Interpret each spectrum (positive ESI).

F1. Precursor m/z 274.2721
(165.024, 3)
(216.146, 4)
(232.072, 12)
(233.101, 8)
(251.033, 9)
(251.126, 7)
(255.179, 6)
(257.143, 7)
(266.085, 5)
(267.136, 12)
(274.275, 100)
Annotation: Ion formula probably C16H36NO2+. A better scan would help confirm this. RT = 4.7 min

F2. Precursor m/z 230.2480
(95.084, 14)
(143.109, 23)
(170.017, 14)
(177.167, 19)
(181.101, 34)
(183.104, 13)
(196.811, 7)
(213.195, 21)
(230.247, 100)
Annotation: Ion formula probably C14H32NO+. A better scan would help confirm this. RT = 4.7 min

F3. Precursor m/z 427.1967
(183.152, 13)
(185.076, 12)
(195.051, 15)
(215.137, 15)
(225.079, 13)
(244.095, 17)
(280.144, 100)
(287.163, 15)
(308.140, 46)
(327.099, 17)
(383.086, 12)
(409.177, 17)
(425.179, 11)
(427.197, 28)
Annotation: Ion formula probably C22H27N4O5+. RT = 4.7 min.
Possible structures for C22H26N4O5 [M+H]+ (probability): CCC(C)C(NC(=O)c1cc2c(cn1)[nH]c1ccccc12)C(=O)NC(C(=O)O)C(C)O: 0.06; CC(C)CC(NC(=O)c1cc2c(cn1)[nH]c1ccccc12)C(=O)NC(C(=O)O)C(C)O: 0.05; not listed: 0.89
Assigned peaks: 195.051 C7H7N4O3+; 215.137 C10H19N2O3+; 225.079 C12H9N4O+; 280.144 C17H18N3O+; 287.163 C18H23O3+; 308.140 C18H18N3O2+; 327.099 C17H15N2O5+; 427.197 precursor

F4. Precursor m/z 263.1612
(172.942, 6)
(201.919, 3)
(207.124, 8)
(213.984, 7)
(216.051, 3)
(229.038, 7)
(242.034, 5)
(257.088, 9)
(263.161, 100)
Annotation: Ion formula probably C14H24NaO3+. Another ion of the same compound would help confirm this. RT = 4.8 min

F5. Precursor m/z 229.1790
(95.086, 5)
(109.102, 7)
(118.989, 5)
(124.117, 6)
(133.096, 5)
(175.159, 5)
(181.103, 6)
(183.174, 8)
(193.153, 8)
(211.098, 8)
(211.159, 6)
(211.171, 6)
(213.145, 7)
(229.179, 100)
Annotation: Ion formula probably C13H25O3+. RT = 4.8 min

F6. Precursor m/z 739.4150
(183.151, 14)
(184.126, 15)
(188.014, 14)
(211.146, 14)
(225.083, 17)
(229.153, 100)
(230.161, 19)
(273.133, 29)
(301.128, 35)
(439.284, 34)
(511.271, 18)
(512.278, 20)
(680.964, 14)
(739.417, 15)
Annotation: Likely formula C37H54N8O8 ([M+H]+, ion C37H55N8O8+). A better scan would help confirm this. RT = 4.8 min.
Assigned peaks: 183.151 C10H19N2O+; 230.161 C9H20N5O2+; 739.417 precursor

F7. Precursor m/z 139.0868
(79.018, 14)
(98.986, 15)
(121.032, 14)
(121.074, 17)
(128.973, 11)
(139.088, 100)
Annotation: Ion formula probably C7H11N2O+. A better scan would help confirm this. RT = 4.9 min

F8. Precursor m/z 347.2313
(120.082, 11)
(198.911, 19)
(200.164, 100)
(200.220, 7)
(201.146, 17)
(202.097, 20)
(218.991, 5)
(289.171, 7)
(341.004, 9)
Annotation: Ranked ion formulas (unconfirmed): C20H31N2O3+ (48% of fragment height). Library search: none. RT = 4.9 min

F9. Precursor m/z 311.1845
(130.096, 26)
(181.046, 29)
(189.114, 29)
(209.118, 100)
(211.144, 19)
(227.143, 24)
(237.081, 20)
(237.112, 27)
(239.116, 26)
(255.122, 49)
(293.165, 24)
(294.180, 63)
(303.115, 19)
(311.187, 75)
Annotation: Likely formula C17H26O5 ([M+H]+, ion C17H27O5+). A better scan would help confirm this. RT = 4.9 min.
Assigned peaks: 189.114 C9H17O4+; 209.118 C12H17O3+; 227.143 C16H19O+ (CH8O4 lost); 237.112 C13H17O4+ (C4H10O lost); 255.122 C13H19O5+ (C4H8 lost); 311.187 precursor

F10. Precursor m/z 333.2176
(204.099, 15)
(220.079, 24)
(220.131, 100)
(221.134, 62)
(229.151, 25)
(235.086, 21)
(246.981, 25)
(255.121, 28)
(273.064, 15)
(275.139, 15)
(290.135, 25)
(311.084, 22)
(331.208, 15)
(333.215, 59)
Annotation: Composition C19H29N2O3+; not identified further. A better scan would help confirm this. RT = 4.9 min

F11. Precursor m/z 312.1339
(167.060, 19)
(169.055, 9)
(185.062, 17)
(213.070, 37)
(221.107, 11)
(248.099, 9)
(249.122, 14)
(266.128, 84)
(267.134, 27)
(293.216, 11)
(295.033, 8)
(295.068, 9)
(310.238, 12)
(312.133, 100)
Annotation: Ion formula probably C17H18N3O3+. RT = 5.0 min.
Assigned peaks: 167.060 C11H7N2+; 221.107 C15H13N2+ (C2H5NO3 lost); 266.128 C16H16N3O+ (CH2O2 lost); 312.133 precursor

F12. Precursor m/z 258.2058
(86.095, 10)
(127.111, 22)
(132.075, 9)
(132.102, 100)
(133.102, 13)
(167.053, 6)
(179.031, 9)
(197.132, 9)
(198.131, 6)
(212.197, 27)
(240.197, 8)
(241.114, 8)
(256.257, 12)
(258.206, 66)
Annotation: Likely formula C14H27NO3 ([M+H]+, ion C14H28NO3+). Likely class: Carboxylic acids and derivatives. A better scan would help confirm this. RT = 5.0 min.
Assigned peaks: 86.095 C5H12N+; 127.111 C8H15O+; 132.102 C6H14NO2+; 133.102 C10H13+; 240.197 C14H26NO2+ (H2O lost); 258.206 precursor

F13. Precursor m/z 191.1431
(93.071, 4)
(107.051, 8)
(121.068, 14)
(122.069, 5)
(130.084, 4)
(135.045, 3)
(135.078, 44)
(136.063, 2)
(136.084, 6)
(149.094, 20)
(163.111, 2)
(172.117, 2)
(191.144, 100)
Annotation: Composition C13H19O+; not identified further. A better scan would help confirm this. RT = 5.0 min

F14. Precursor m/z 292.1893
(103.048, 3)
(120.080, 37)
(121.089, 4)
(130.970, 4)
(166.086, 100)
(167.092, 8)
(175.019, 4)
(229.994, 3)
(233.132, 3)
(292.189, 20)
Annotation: [M+H]+ of C17H25NO3; best candidate, uncertain: Phe-C8:0, CCCCCCCC(=O)NC(Cc1ccccc1)C(=O)O. Likely class: Carboxylic acids and derivatives. RT = 5.0 min.
Possible structures for C17H25NO3 [M+H]+ (probability): Phe-C8:0, CCCCCCCC(=O)NC(Cc1ccccc1)C(=O)O: 0.53; not listed: 0.47
Assigned peaks: 120.080 C8H10N+; 166.086 C9H12NO2+; 292.189 precursor

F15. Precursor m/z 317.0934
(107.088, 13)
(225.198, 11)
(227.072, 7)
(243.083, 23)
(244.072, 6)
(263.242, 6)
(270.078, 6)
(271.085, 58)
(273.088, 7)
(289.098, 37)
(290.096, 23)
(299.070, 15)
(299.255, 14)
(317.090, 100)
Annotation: Composition C19H13N2O3+; not identified further. A better scan would help confirm this. RT = 5.0 min

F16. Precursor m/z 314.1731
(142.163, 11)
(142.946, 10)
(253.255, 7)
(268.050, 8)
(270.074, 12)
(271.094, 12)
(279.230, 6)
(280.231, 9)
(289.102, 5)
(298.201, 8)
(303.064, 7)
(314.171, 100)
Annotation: Ion formula probably C17H25NNaO3+. Another ion of the same compound would help confirm this. RT = 5.0 min

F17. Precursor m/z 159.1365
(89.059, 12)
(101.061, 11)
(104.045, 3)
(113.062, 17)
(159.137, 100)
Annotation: Ion formula probably C9H19O2+. RT = 5.1 min.
Possible structures for C9H18O2 [M+H]+ (probability): Methyl n-octanoate, CCCCCCCC(=O)OC: 0.34; not listed: 0.66
Assigned peaks: 101.061 C5H9O2+ (C4H10 lost); 159.137 precursor

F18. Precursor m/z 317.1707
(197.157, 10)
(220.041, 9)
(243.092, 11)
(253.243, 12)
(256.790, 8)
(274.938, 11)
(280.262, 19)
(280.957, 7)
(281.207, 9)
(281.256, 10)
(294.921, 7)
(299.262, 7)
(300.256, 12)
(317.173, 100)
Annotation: Composition C17H26NaO4+; not identified further. Another ion of the same compound would help confirm this. RT = 5.1 min

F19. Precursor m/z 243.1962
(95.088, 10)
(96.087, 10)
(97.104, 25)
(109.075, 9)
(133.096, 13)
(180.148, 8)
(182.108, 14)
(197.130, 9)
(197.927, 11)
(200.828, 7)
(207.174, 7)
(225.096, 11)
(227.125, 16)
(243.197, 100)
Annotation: Ion formula probably C14H27O3+. A better scan would help confirm this. RT = 5.2 min

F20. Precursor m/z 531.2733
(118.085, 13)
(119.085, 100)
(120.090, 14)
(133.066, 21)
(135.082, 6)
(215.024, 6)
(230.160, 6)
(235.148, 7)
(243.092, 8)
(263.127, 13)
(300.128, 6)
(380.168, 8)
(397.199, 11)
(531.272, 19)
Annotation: Low-mass fragments fit 118.085 C5H12NO2+. No formula scored well. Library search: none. RT = 5.2 min

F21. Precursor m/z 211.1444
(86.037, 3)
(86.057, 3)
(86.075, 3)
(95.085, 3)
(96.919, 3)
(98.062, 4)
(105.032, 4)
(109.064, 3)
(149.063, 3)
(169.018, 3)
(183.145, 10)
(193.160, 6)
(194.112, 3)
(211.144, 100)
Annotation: Composition C11H19N2O2+; not identified further. A better scan would help confirm this. RT = 5.3 min

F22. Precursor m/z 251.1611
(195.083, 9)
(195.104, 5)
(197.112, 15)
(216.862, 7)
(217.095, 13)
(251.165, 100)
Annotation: Ion formula probably C15H23O3+. A better scan would help confirm this. RT = 5.3 min

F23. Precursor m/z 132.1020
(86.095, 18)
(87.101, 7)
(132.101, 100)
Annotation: Likely formula C6H13NO2 ([M+H]+, ion C6H14NO2+). Likely class: Carboxylic acids and derivatives. A better scan would help confirm this. RT = 5.3 min.
Possible structures for C6H13NO2 [M+H]+ (probability): Leucine, CC(C)CC(N)C(=O)O: 0.45; Isoleucine, CCC(C)C(N)C(=O)O: 0.07; not listed: 0.48
Assigned peaks: 86.095 C5H12N+ (CH2O2 lost); 132.101 precursor

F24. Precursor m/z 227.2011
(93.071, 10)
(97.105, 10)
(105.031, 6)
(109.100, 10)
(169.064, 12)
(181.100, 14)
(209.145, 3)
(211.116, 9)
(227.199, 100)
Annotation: Ion formula probably C14H27O2+. A better scan would help confirm this. RT = 5.5 min

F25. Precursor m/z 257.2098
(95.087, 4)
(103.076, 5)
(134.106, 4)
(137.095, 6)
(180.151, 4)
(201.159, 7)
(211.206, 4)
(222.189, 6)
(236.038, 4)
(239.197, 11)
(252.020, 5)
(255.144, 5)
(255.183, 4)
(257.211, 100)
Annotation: Ion formula probably C15H29O3+. A better scan would help confirm this. RT = 5.5 min

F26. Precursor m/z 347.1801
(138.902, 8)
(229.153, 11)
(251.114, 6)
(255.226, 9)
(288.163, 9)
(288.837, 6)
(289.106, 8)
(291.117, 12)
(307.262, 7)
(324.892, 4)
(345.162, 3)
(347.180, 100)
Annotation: Ion formula probably C18H28NaO5+. Another ion of the same compound would help confirm this. RT = 5.6 min

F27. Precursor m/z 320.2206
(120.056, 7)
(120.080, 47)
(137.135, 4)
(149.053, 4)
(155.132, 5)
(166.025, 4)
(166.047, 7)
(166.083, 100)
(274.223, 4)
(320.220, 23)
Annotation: Composition C19H30NO3+; not identified further. A better scan would help confirm this. Some main peaks are unassigned, so the spectrum may be mixed. RT = 5.7 min

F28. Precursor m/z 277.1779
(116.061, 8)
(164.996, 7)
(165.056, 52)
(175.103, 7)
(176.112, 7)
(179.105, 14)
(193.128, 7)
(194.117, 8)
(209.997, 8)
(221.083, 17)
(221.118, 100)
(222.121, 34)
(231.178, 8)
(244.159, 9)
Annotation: Ion formula probably C17H25O3+. A better scan would help confirm this. RT = 5.7 min.
Assigned peaks: 165.056 C9H9O3+; 179.105 C11H15O2+ (C6H10O lost); 221.118 C13H17O3+ (C4H8 lost)

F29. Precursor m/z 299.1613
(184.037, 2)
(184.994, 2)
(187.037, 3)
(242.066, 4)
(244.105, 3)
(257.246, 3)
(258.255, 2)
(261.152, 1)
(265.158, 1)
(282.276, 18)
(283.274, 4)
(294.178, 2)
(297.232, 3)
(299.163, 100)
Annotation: Composition C17H24NaO3+; not identified further. Another ion of the same compound would help confirm this. RT = 5.8 min

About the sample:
Sample origin: Staphylococcus epidermidis
MS platform: maXis
Sample: extract: methanol; material: bacterial culture supernatant extract; setting: healthy human skin isolate; medium: Tryptic Soy Broth
Dataset: Staphylococcus healthy skin isolates
